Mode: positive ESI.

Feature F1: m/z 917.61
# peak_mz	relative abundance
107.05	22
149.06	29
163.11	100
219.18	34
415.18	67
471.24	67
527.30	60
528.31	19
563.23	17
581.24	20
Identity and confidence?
[M+H]+ of C56H84O10, probably CC(C)(C)c1cc(CCC(=O)OCC(CO)(COC(=O)CCc2cc(C(C)(C)C)c(O)c(C(C)(C)C)c2)COC(=O)CCc2cc(C(C)(C)C)c(O)c(C(C)(C)C)c2)cc(C(C)(C)C)c1O. Retention time: 5.4 min.
Structure candidates for C56H84O10 [M+H]+, most likely first: 0.73 CC(C)(C)c1cc(CCC(=O)OCC(CO)(COC(=O)CCc2cc(C(C)(C)C)c(O)c(C(C)(C)C)c2)COC(=O)CCc2cc(C(C)(C)C)c(O)c(C(C)(C)C)c2)cc(C(C)(C)C)c1O; 0.27 something else

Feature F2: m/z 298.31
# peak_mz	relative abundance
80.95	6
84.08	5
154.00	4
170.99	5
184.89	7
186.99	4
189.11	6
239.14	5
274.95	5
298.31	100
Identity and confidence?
Tentative composition C19H40NO+. This scan alone may not settle the call. Retention time: 5.4 min.

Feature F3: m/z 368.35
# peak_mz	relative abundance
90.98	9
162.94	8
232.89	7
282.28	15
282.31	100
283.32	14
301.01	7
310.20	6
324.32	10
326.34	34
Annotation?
Composition C23H46NO2+; not identified further. This scan alone may not settle the call. Retention time: 5.8 min.

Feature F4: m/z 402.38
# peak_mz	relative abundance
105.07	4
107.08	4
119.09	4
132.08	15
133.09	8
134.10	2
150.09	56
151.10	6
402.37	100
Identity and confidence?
Tentative composition C27H48NO+. This scan alone may not settle the call. Retention time: 5.8 min.
Structure candidates for C27H47NO [M+H]+, most likely first: 0.11 N-octadecyl-3-phenylpropanamide, CCCCCCCCCCCCCCCCCCNC(=O)CCc1ccccc1; 0.07 CCCCCCCCCCCCCCCCCCNC(=O)c1ccc(CC)cc1 (in silico); 0.82 something else

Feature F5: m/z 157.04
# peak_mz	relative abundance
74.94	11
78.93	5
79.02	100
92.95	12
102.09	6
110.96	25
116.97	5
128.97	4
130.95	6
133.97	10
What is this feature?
Composition C4H13O2S2+; not identified further. This scan alone may not settle the call. Retention time: 6.1 min.

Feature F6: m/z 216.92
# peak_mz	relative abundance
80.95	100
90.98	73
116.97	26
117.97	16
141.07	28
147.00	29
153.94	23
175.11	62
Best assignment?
Tentative composition C5H4Cl3O3+. This scan alone may not settle the call. Retention time: 6.7 min.

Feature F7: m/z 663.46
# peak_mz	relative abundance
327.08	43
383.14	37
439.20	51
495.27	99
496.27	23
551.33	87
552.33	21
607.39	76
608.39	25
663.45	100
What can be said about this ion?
[M+H]+ of C42H63O4P, probably Tris(2,4-di-tert-butylphenyl)phosphate, CC(C)(C)c1ccc(OP(=O)(Oc2ccc(C(C)(C)C)cc2C(C)(C)C)Oc2ccc(C(C)(C)C)cc2C(C)(C)C)c(C(C)(C)C)c1. Likely class: Organic phosphoric acids and derivatives. Retention time: 6.9 min.
Structure candidates for C42H63O4P [M+H]+, most likely first: 0.82 Tris(2,4-di-tert-butylphenyl)phosphate, CC(C)(C)c1ccc(OP(=O)(Oc2ccc(C(C)(C)C)cc2C(C)(C)C)Oc2ccc(C(C)(C)C)cc2C(C)(C)C)c(C(C)(C)C)c1; 0.18 something else

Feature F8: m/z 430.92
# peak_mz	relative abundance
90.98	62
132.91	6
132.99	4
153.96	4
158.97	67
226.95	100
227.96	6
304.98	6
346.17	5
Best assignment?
Reads as inorganic or metal-containing ion. Retention time: 7.3 min.

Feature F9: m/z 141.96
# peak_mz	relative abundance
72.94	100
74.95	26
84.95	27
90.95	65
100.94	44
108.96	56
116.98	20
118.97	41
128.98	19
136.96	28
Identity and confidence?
Reads as inorganic or metal-containing ion. Retention time: 7.9 min.

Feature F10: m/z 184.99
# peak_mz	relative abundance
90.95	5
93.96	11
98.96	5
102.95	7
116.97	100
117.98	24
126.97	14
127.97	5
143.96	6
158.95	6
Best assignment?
Reads as inorganic or metal-containing ion. This scan alone may not settle the call. Retention time: 7.9 min.

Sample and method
Instrument: Maxis II HD Bruker q-TOF
Study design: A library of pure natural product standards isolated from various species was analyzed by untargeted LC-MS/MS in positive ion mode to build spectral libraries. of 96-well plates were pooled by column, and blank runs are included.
Run type: standard
Project: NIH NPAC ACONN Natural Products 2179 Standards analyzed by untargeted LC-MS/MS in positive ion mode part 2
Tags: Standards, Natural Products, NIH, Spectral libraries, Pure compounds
